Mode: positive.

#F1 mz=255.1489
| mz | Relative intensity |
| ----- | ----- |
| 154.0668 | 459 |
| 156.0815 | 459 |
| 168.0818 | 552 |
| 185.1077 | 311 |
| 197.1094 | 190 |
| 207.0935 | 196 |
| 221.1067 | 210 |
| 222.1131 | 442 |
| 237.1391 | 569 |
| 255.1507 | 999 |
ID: Likely formula C16H18N2O ([M+H]+, ion C16H19N2O+). Retention time: 2.1 min.

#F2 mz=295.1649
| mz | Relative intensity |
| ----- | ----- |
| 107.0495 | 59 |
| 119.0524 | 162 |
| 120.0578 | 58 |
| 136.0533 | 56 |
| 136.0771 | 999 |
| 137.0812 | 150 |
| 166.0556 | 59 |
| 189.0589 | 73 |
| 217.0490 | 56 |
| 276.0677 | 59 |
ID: Composition C15H23N2O4+; not identified further. Retention time: 2.1 min.

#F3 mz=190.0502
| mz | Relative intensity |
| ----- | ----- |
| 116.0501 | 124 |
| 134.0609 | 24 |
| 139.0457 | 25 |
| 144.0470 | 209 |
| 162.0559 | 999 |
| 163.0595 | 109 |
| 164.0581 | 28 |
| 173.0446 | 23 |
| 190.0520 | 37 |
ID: Neutral losses: CO to 162.0559, C2H2O3 to 116.0501. Tentative formulas, best first: C10H8NO3+, score 0.90. Top candidate: [M+H]+ of C10H7NO3. Assuming C10H8NO3+: fragment formulas: 162.0559 C9H8NO2+, 116.0501 C8H6N+. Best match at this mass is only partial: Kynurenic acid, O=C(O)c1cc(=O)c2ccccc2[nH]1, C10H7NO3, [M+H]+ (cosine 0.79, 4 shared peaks). Retention time: 1.1 min.

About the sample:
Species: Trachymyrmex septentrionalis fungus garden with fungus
Acquired on: maXis
Material: fungus garden
Method: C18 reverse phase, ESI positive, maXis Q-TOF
Strain: JKS1884
Extract: dichloromethane-methanol 2:1
Dataset: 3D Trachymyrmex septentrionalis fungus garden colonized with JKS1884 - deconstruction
